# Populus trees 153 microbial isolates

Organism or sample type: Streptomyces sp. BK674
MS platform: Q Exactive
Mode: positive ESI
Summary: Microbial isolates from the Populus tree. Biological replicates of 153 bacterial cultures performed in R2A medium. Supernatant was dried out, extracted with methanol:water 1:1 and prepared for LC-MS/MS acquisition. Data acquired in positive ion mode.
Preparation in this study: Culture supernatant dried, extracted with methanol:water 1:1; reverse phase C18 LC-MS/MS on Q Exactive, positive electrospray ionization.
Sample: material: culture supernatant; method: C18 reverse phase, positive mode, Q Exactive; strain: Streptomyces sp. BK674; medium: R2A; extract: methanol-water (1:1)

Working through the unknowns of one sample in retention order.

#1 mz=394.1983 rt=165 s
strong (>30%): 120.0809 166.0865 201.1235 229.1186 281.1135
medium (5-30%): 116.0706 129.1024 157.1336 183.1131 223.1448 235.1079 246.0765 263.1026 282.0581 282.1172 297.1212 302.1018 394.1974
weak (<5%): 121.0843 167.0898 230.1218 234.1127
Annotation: [M+H]+ of C19H27N3O6; a weak lead is Leu-Asp-Phe, CC(C)CC(N)C(=O)NC(CC(=O)O)C(=O)NC(Cc1ccccc1)C(=O)O or something close to it. Estimated probability 0.51.
Assigned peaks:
116.0706 = C5H10NO2+
157.1336 = C8H17N2O+
166.0865 = C9H12NO2+
183.1131 = C9H15N2O2+
201.1235 = C9H17N2O3+
223.1448 = C12H19N2O2+
229.1186 = C10H17N2O4+
234.1127 = C13H16NO3+
235.1079 = C12H15N2O3+
246.0765 = C13H12NO4+
263.1026 = C13H15N2O4+
281.1135 = C13H17N2O5+
302.1018 = C16H16NO5+ (C3H12N2O lost)
394.1974 = C19H28N3O6+ precursor

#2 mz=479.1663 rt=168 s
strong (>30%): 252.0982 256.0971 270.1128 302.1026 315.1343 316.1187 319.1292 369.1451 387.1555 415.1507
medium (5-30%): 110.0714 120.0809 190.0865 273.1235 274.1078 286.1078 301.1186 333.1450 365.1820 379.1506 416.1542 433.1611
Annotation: C22H27N2O10+; most likely C22H26N2O10 as [M+H]+. No structure assigned. Estimated probability 0.86.
Assigned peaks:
190.0865 = C11H12NO2+
256.0971 = C15H14NO3+
270.1128 = C16H16NO3+
273.1235 = C15H17N2O3+
274.1078 = C15H16NO4+
286.1078 = C16H16NO4+
301.1186 = C16H17N2O4+
302.1026 = C16H16NO5+
315.1343 = C17H19N2O4+
316.1187 = C17H18NO5+
319.1292 = C16H19N2O5+
333.1450 = C17H21N2O5+
369.1451 = C20H21N2O5+
379.1506 = C18H23N2O7+
387.1555 = C20H23N2O6+ (C2H4O4 lost)
415.1507 = C21H23N2O7+ (CH2O2 + H2O lost)
433.1611 = C21H25N2O8+ (CH2O2 lost)

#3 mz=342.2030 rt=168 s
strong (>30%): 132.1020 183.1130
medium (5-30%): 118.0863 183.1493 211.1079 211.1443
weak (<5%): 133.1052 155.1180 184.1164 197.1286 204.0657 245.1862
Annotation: C16H28N3O5+; most likely C16H27N3O5 as [M+H]+. No structure assigned. Estimated probability 0.80.
Assigned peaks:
118.0863 = C5H12NO2+
132.1020 = C6H14NO2+
183.1130 = C9H15N2O2+
183.1493 = C10H19N2O+
197.1286 = C10H17N2O2+
211.1079 = C10H15N2O3+
211.1443 = C11H19N2O2+

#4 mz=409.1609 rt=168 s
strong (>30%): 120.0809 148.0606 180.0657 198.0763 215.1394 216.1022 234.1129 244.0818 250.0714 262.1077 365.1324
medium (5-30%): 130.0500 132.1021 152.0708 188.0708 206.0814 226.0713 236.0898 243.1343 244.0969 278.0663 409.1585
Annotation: [M+H]+ of C19H24N2O8; a weak lead is O=C(O)CCCC(=O)NC(CCC(=O)O)C(=O)NC(Cc1ccccc1)C(=O)O or something close to it. Estimated probability 0.52.
Chance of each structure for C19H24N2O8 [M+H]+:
0.33 O=C(O)CCCC(=O)NC(CCC(=O)O)C(=O)NC(Cc1ccccc1)C(=O)O
0.67 something else
Assigned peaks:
130.0500 = C5H8NO3+
132.1021 = C6H14NO2+
148.0606 = C5H10NO4+
152.0708 = C8H10NO2+
180.0657 = C9H10NO3+
188.0708 = C11H10NO2+
198.0763 = C9H12NO4+
206.0814 = C11H12NO3+
215.1394 = C10H19N2O3+
216.1022 = C13H14NO2+
226.0713 = C10H12NO5+
234.1129 = C13H16NO3+
243.1343 = C11H19N2O4+
244.0818 = C10H14NO6+
244.0969 = C14H14NO3+
250.0714 = C12H12NO5+
262.1077 = C14H16NO4+
278.0663 = C13H12NO6+
409.1585 = C19H25N2O8+ precursor

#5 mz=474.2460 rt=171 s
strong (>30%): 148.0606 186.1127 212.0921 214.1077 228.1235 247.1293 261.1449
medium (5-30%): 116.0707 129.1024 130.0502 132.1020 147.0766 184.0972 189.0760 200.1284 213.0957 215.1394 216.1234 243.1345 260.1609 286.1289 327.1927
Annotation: C21H36N3O9+; most likely C21H35N3O9 as [M+H]+. No structure assigned. A better scan would help confirm this. Estimated probability 0.88.
Assigned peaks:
116.0707 = C5H10NO2+
130.0502 = C5H8NO3+
132.1020 = C6H14NO2+
147.0766 = C5H11N2O3+
148.0606 = C5H10NO4+
184.0972 = C9H14NO3+
186.1127 = C9H16NO3+
189.0760 = C8H13O5+
200.1284 = C10H18NO3+
212.0921 = C10H14NO4+
214.1077 = C10H16NO4+
215.1394 = C10H19N2O3+
216.1234 = C10H18NO4+
228.1235 = C11H18NO4+
243.1345 = C11H19N2O4+
247.1293 = C10H19N2O5+
260.1609 = C11H22N3O4+
261.1449 = C11H21N2O5+
286.1289 = C13H20NO6+
327.1927 = C16H27N2O5+

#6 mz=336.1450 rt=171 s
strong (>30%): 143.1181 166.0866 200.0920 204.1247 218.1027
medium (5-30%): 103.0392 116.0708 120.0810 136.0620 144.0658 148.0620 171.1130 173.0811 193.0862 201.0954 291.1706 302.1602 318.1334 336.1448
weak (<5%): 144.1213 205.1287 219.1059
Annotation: By mass alone: 173.0811 C8H13O4+, 171.1130 C8H15N2O2+, 148.0620 C6H6N5+, 144.0658 C6H10NO3+, 143.1181 C7H15N2O+, 136.0620 C5H6N5+, 116.0708 C5H10NO2+, 103.0392 C4H7O3+.

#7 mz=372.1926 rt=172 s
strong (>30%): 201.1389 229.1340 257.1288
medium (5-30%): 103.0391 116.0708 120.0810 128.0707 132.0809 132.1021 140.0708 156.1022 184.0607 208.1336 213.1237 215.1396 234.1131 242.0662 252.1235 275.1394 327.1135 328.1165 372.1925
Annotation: C20H26N3O4+; most likely C20H25N3O4 as [M+H]+. No structure assigned. Estimated probability 0.90.
Assigned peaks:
103.0391 = C4H7O3+
116.0708 = C5H10NO2+
128.0707 = C6H10NO2+
132.0809 = C9H10N+
132.1021 = C6H14NO2+
140.0708 = C7H10NO2+
156.1022 = C8H14NO2+
184.0607 = C8H10NO4+
201.1389 = C13H17N2+
208.1336 = C12H18NO2+
213.1237 = C10H17N2O3+
215.1396 = C10H19N2O3+
229.1340 = C14H17N2O+
234.1131 = C13H16NO3+
252.1235 = C13H18NO4+
257.1288 = C15H17N2O2+
275.1394 = C15H19N2O3+ (C5H7NO lost)
372.1925 = C20H26N3O4+ precursor

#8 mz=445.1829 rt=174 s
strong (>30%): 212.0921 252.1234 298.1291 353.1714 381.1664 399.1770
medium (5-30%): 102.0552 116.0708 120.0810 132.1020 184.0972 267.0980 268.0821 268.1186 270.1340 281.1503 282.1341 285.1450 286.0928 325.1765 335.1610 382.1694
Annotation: C19H29N2O10+; most likely C19H28N2O10 as [M+H]+. No structure assigned. Estimated probability 0.75.
Assigned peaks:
102.0552 = C4H8NO2+
116.0708 = C5H10NO2+
132.1020 = C6H14NO2+
184.0972 = C9H14NO3+
212.0921 = C10H14NO4+
252.1234 = C13H18NO4+
267.0980 = C12H15N2O5+
268.0821 = C12H14NO6+
268.1186 = C13H18NO5+
270.1340 = C13H20NO5+
281.1503 = C14H21N2O4+
282.1341 = C14H20NO5+
285.1450 = C13H21N2O5+
286.0928 = C12H16NO7+
298.1291 = C14H20NO6+
325.1765 = C16H25N2O5+
335.1610 = C17H23N2O5+
353.1714 = C17H25N2O6+ (C2H4O4 lost)
381.1664 = C18H25N2O7+ (CH2O2 + H2O lost)
399.1770 = C18H27N2O8+ (CH2O2 lost)
